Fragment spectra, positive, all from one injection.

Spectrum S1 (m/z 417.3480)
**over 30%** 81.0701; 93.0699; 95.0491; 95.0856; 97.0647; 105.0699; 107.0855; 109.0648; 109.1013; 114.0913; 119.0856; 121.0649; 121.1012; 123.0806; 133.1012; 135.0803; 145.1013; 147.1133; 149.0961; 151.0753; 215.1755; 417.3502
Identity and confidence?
Candidate ion formulas, none certain: C26H45N2O2+ (100% of fragment height). The first would be C26H44N2O2 as [M+H]+. If C26H45N2O2+: main product ions: 215.1755 C11H23N2O2+, 151.0753 C9H11O2+, 149.0961 C10H13O+, 147.1133 C6H15N2O2+, 145.1013 C11H13+, 135.0803 C9H11O+, 133.1012 C10H13+, 123.0806 C8H11O+, 121.1012 C9H13+, 121.0649 C8H9O+, 119.0856 C9H11+, 114.0913 C6H12NO+, 109.1013 C8H13+, 109.0648 C7H9O+, 107.0855 C8H11+, 105.0699 C8H9+, 97.0647 C6H9O+, 95.0856 C7H11+, 95.0491 C6H7O+, 93.0699 C7H9+, 81.0701 C6H9+. Elutes at 563 s.

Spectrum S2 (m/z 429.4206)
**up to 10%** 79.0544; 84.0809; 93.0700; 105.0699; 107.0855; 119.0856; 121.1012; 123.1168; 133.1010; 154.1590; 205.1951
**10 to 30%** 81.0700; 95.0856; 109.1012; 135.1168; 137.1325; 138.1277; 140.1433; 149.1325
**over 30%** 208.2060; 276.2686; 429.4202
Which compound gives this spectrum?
[M+H]+ of C29H52N2; a weak lead is CC(C)=CCNCCCCN(CC=C(C)C)CC1C(C)=CCC2C(C)(C)CCCC12C or something close to it. Confidence 0.51. Elutes at 543 s.
Ranked candidates for C29H52N2 [M+H]+: CC(C)=CCNCCCCN(CC=C(C)C)CC1C(C)=CCC2C(C)(C)CCCC12C (0.19); CC(C)=CCCC(C)=CCCC(C)=CCNCCCCNCC=C(C)CCC=C(C)C (in silico) (0.10); none of these (0.71)
Assigned peaks: 81.0700 = C6H9+; 84.0809 = C5H10N+; 93.0700 = C7H9+; 95.0856 = C7H11+; 107.0855 = C8H11+; 109.1012 = C8H13+; 121.1012 = C9H13+; 123.1168 = C9H15+; 135.1168 = C10H15+; 137.1325 = C10H17+; 138.1277 = C9H16N+; 140.1433 = C9H18N+; 149.1325 = C11H17+; 154.1590 = C10H20N+; 208.2060 = C14H26N+; 276.2686 = C19H34N+; 429.4202 = C29H53N2+ (precursor)

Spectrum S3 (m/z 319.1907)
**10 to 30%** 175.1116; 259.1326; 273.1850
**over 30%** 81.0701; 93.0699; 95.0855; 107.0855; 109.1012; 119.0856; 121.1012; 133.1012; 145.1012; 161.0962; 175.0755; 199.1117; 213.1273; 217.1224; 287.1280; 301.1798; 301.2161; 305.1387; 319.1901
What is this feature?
The ion is C19H27O4+. Confidence 1.00. Elutes at 566 s.
Assigned peaks: 81.0701 = C6H9+; 93.0699 = C7H9+; 95.0855 = C7H11+; 107.0855 = C8H11+; 109.1012 = C8H13+; 119.0856 = C9H11+; 121.1012 = C9H13+; 133.1012 = C10H13+; 145.1012 = C11H13+; 161.0962 = C11H13O+; 175.0755 = C11H11O2+; 175.1116 = C12H15O+; 199.1117 = C14H15O+; 213.1273 = C15H17O+; 217.1224 = C14H17O2+; 259.1326 = C16H19O3+ loss of C3H8O; 273.1850 = C18H25O2+ loss of CH2O2; 301.1798 = C19H25O3+ loss of H2O; 319.1901 = C19H27O4+ (precursor)

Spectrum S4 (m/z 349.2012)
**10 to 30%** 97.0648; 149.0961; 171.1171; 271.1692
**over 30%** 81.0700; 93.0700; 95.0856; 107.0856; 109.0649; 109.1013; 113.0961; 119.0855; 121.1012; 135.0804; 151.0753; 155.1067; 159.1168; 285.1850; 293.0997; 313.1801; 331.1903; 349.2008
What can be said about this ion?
Ion C20H29O5+, likely [M+H]+ of C20H28O5; structure open. Confidence 0.83. Elutes at 530 s.
Assigned peaks: 81.0700 = C6H9+; 93.0700 = C7H9+; 95.0856 = C7H11+; 97.0648 = C6H9O+; 107.0856 = C8H11+; 109.0649 = C7H9O+; 109.1013 = C8H13+; 113.0961 = C7H13O+; 119.0855 = C9H11+; 121.1012 = C9H13+; 135.0804 = C9H11O+; 149.0961 = C10H13O+; 151.0753 = C9H11O2+; 155.1067 = C9H15O2+; 159.1168 = C12H15+; 171.1171 = C13H15+; 271.1692 = C18H23O2+ loss of C2H6O3; 285.1850 = C19H25O2+ loss of CH2O2 + H2O; 313.1801 = C20H25O3+ loss of 2 H2O; 331.1903 = C20H27O4+ loss of H2O; 349.2008 = C20H29O5+ (precursor)

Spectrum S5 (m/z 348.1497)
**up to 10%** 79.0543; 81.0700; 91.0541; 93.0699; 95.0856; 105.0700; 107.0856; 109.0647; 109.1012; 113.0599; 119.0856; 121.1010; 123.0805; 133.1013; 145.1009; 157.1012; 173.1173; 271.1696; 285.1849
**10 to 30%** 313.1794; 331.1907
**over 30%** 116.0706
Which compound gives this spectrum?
Low-mass fragments fit 133.1013 C10H13+, 121.1010 C9H13+, 119.0856 C9H11+, 116.0706 C5H10NO2+, 109.1012 C8H13+, 107.0856 C8H11+, 105.0700 C8H9+, 95.0856 C7H11+, 93.0699 C7H9+, 91.0541 C7H7+, 81.0700 C6H9+. Candidate ion formulas, none certain: C11H26NO11+ (79% of fragment height). Elutes at 555 s.

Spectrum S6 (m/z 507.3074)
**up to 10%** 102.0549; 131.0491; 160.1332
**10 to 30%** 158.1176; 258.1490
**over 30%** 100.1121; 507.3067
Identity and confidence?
Ion formula probably C27H43N2O7+. This ion alone may not settle the call. Confidence 0.74. Elutes at 525 s.
Assigned peaks: 100.1121 = C6H14N+; 102.0549 = C4H8NO2+; 131.0491 = C9H7O+; 158.1176 = C8H16NO2+; 258.1490 = C16H20NO2+; 507.3067 = C27H43N2O7+ (precursor)

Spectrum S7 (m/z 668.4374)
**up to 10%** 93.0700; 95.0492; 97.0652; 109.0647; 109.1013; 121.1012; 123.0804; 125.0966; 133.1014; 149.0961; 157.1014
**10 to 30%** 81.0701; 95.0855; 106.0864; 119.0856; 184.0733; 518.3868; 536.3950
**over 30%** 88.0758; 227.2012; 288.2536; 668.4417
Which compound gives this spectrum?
Neutral losses: C5H8O4 to 536.3950. Candidate ion formulas, none certain: C36H62NO10+ (92% of fragment height). If C36H62NO10+: main product ions: 536.3950 C31H54NO6+, 288.2536 C16H34NO3+, 227.2012 C14H27O2+, 157.1014 C12H13+, 149.0961 C10H13O+, 133.1014 C10H13+, 125.0966 C8H13O+, 123.0804 C8H11O+, 121.1012 C9H13+, 119.0856 C9H11+, 109.1013 C8H13+, 109.0647 C7H9O+, 97.0652 C6H9O+, 95.0855 C7H11+, 95.0492 C6H7O+, 93.0700 C7H9+, 81.0701 C6H9+. Elutes at 550 s.

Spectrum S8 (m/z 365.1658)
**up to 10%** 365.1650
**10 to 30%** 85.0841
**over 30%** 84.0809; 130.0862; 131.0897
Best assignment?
Low-mass fragments fit 130.0862 C6H12NO2+, 84.0809 C5H10N+. Often a marker: 84.0809 (lysine or pipecolate immonium); isomers are possible. Elutes at 557 s.

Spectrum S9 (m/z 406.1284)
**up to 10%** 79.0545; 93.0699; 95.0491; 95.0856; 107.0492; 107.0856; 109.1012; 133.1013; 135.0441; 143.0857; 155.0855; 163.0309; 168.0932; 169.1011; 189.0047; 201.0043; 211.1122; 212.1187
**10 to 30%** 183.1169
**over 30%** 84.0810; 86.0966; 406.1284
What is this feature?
Low-mass fragments fit 155.0855 C12H11+, 143.0857 C11H11+, 107.0492 C7H7O+, 86.0966 C5H12N+, 84.0810 C5H10N+. Often a marker: 86.0966 (leucine or isoleucine immonium), 84.0810 (lysine or pipecolate immonium); isomers are possible. Candidate ion formulas, none certain: C15H24N3O8S+ (92% of fragment height). Elutes at 534 s.

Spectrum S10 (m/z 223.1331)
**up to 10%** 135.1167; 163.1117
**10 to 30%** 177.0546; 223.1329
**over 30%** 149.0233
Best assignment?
The ion is C13H19O3+. This ion alone may not settle the call. Much of the strong signal is not assigned to this ion. Elutes at 539 s.

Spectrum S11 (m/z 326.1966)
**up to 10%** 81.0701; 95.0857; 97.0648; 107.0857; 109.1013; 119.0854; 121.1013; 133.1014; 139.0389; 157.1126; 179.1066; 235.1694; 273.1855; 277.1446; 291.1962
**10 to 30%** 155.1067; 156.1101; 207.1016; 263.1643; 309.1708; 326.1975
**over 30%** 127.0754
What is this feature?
Ion C17H28NO5+, likely [M+NH4]+ of C17H24O5; structure open. Confidence 0.88. Elutes at 555 s.
Assigned peaks: 81.0701 = C6H9+; 95.0857 = C7H11+; 97.0648 = C6H9O+; 107.0857 = C8H11+; 109.1013 = C8H13+; 119.0854 = C9H11+; 121.1013 = C9H13+; 127.0754 = C7H11O2+; 133.1014 = C10H13+; 139.0389 = C7H7O3+; 155.1067 = C9H15O2+; 179.1066 = C11H15O2+; 207.1016 = C12H15O3+; 235.1694 = C15H23O2+ loss of C2H5NO3; 263.1643 = C16H23O3+ loss of CH5NO2; 326.1975 = C17H28NO5+ (precursor)

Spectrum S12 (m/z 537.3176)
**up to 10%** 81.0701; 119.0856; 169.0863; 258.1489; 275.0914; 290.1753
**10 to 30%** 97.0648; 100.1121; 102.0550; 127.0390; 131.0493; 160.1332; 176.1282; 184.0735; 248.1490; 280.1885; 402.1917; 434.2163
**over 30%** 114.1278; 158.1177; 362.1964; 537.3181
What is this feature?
Ion formula probably C28H45N2O8+. This ion alone may not settle the call. Confidence 0.51. Elutes at 548 s.
Assigned peaks: 81.0701 = C6H9+; 97.0648 = C6H9O+; 100.1121 = C6H14N+; 102.0550 = C4H8NO2+; 114.1278 = C7H16N+; 119.0856 = C9H11+; 127.0390 = C6H7O3+; 131.0493 = C9H7O+; 158.1177 = C8H16NO2+; 160.1332 = C8H18NO2+; 169.0863 = C9H13O3+; 176.1282 = C8H18NO3+; 184.0735 = C9H12O4+•; 248.1490 = C11H22NO5+; 258.1489 = C16H20NO2+; 275.0914 = C15H15O5+; 290.1753 = C17H24NO3+; 362.1964 = C20H28NO5+; 434.2163 = C23H32NO7+; 537.3181 = C28H45N2O8+ (precursor)

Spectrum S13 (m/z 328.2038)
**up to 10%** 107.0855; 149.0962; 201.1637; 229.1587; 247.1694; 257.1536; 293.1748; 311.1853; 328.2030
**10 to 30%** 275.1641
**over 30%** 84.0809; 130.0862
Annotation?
Low-mass fragments fit 130.0862 C6H12NO2+, 84.0809 C5H10N+. Often a marker: 84.0809 (lysine or pipecolate immonium); isomers are possible. Elutes at 544 s.

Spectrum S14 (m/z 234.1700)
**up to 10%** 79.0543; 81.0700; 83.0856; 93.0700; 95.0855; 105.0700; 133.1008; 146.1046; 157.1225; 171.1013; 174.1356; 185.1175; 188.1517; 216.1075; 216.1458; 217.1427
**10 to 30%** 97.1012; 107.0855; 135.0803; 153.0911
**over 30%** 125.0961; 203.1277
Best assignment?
Tentatively Dimethyl azelate, COC(=O)CCCCCCCC(=O)OC (C11H20O4, [M+NH4]+). Confidence 0.51. Elutes at 558 s.
Ranked candidates for C11H20O4 [M+NH4]+: Dimethyl azelate, COC(=O)CCCCCCCC(=O)OC (0.51); 10-Methoxy-10-oxodecanoic acid, COC(=O)CCCCCCCCC(=O)O (0.06); none of these (0.43)
Assigned peaks: 83.0856 = C6H11+; 97.1012 = C7H13+; 107.0855 = C8H11+; 125.0961 = C8H13O+; 135.0803 = C9H11O+ loss of C2H13NO3; 153.0911 = C9H13O2+ loss of C2H11NO2; 157.1225 = C9H17O2+ loss of C2H7NO2; 203.1277 = C10H19O4+ loss of CH5N; 217.1427 = C11H21O4+ loss of NH3

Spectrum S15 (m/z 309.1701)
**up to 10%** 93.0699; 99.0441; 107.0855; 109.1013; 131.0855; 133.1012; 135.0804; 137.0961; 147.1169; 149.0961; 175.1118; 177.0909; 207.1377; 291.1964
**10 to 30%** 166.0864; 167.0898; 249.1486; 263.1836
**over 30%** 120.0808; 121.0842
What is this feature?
Neutral losses: C2H4O2 to 249.1486. Low-mass fragments fit 149.0961 C10H13O+, 120.0808 C8H10N+, 99.0441 C5H7O2+. Often a marker: 120.0808 (phenylalanine immonium); isomers are possible. Elutes at 534 s.

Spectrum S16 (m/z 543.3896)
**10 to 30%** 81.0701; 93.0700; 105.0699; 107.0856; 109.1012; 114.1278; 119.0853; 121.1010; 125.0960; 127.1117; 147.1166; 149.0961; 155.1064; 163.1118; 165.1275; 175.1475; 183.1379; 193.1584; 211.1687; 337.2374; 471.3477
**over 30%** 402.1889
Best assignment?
Ion C30H55O8+, likely [M+H]+ of C30H54O8; structure open. This scan alone may not settle the call. Confidence 0.86. Elutes at 539 s.
Assigned peaks: 81.0701 = C6H9+; 93.0700 = C7H9+; 105.0699 = C8H9+; 107.0856 = C8H11+; 109.1012 = C8H13+; 119.0853 = C9H11+; 121.1010 = C9H13+; 125.0960 = C8H13O+; 127.1117 = C8H15O+; 147.1166 = C11H15+; 149.0961 = C10H13O+; 155.1064 = C9H15O2+; 163.1118 = C11H15O+; 165.1275 = C11H17O+; 175.1475 = C13H19+; 183.1379 = C11H19O2+; 193.1584 = C13H21O+; 211.1687 = C13H23O2+; 337.2374 = C20H33O4+; 471.3477 = C30H47O4+ loss of H8O4

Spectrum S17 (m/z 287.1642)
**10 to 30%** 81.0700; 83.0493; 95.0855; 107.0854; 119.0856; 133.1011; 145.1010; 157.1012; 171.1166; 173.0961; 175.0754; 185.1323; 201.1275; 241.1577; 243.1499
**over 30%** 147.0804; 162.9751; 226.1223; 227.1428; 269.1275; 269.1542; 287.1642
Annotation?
The ion is C18H23O3+. Confidence 1.00. Elutes at 541 s.
Assigned peaks: 81.0700 = C6H9+; 83.0493 = C5H7O+; 95.0855 = C7H11+; 107.0854 = C8H11+; 119.0856 = C9H11+; 133.1011 = C10H13+; 145.1010 = C11H13+; 147.0804 = C10H11O+; 157.1012 = C12H13+; 171.1166 = C13H15+; 173.0961 = C12H13O+; 175.0754 = C11H11O2+; 185.1323 = C14H17+; 201.1275 = C14H17O+ loss of C4H6O2; 227.1428 = C16H19O+ loss of C2H4O2; 241.1577 = C17H21O+ loss of CH2O2; 269.1542 = C18H21O2+ loss of H2O; 287.1642 = C18H23O3+ (precursor)

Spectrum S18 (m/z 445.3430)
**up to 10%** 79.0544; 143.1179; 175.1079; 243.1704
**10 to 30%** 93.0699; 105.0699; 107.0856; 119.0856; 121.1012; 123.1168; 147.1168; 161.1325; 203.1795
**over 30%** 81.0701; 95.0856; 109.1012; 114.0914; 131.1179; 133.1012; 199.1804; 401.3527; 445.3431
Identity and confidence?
Ion C27H45N2O3+, likely [M+H]+ of C27H44N2O3; structure open. Confidence 0.86. Elutes at 554 s.
Assigned peaks: 79.0544 = C6H7+; 81.0701 = C6H9+; 93.0699 = C7H9+; 95.0856 = C7H11+; 105.0699 = C8H9+; 107.0856 = C8H11+; 109.1012 = C8H13+; 114.0914 = C6H12NO+; 119.0856 = C9H11+; 121.1012 = C9H13+; 123.1168 = C9H15+; 131.1179 = C6H15N2O+; 133.1012 = C10H13+; 143.1179 = C7H15N2O+; 147.1168 = C11H15+; 161.1325 = C12H17+; 175.1079 = C7H15N2O3+; 199.1804 = C11H23N2O+; 203.1795 = C15H23+; 243.1704 = C12H23N2O3+; 401.3527 = C26H45N2O+ loss of CO2; 445.3431 = C27H45N2O3+ (precursor)

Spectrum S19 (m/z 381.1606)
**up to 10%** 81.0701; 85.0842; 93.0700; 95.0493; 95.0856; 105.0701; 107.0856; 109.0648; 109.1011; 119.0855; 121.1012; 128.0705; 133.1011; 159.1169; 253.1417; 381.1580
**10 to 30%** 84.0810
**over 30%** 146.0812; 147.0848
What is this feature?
Low-mass fragments fit 146.0812 C6H12NO3+, 84.0810 C5H10N+. Elutes at 563 s.

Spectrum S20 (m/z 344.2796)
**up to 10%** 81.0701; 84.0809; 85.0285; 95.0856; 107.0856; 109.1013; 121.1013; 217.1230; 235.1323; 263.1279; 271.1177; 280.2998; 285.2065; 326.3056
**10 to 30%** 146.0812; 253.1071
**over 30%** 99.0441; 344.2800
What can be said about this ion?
Ion formula probably C19H38NO4+. Confidence 0.72. Elutes at 558 s.
Assigned peaks: 84.0809 = C5H10N+; 85.0285 = C4H5O2+; 95.0856 = C7H11+; 99.0441 = C5H7O2+; 146.0812 = C6H12NO3+; 285.2065 = C16H29O4+ loss of C3H9N; 344.2800 = C19H38NO4+ (precursor)

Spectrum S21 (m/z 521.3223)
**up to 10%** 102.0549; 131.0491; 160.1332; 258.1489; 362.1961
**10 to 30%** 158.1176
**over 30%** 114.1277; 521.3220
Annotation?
Candidate ion formulas, none certain: C28H45N2O7+ (100% of fragment height). If C28H45N2O7+: peaks explained: 258.1489 C16H20NO2+, 158.1176 C8H16NO2+, 114.1277 C7H16N+, 102.0549 C4H8NO2+. Elutes at 542 s.

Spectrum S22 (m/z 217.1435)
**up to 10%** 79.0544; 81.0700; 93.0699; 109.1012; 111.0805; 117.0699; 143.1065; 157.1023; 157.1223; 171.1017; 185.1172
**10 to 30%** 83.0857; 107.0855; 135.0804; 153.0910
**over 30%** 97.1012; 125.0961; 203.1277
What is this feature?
[M+H]+ of C11H20O4, probably Dimethyl azelate, COC(=O)CCCCCCCC(=O)OC. Likely class: Fatty Acyls. Confidence 0.71. Elutes at 558 s.
Ranked candidates for C11H20O4 [M+H]+: Dimethyl azelate, COC(=O)CCCCCCCC(=O)OC (0.71); 10-Methoxy-10-oxodecanoic acid, COC(=O)CCCCCCCCC(=O)O (0.04); none of these (0.25)
Assigned peaks: 79.0544 = C6H7+; 81.0700 = C6H9+; 83.0857 = C6H11+; 93.0699 = C7H9+; 97.1012 = C7H13+; 107.0855 = C8H11+; 125.0961 = C8H13O+ loss of C3H8O3; 135.0804 = C9H11O+ loss of C2H10O3; 153.0910 = C9H13O2+ loss of C2H8O2; 157.1223 = C9H17O2+ loss of C2H4O2; 171.1017 = C9H15O3+ loss of C2H6O; 203.1277 = C10H19O4+ loss of CH2

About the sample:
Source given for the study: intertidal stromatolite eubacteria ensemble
Mass spectrometer: Q Exactive
Run details: method: C18 reverse phase, positive ESI, Q Exactive; extract: methanol (100%); setting: marine water; material: pool water (dissolved organic matter); site: S9
Dataset: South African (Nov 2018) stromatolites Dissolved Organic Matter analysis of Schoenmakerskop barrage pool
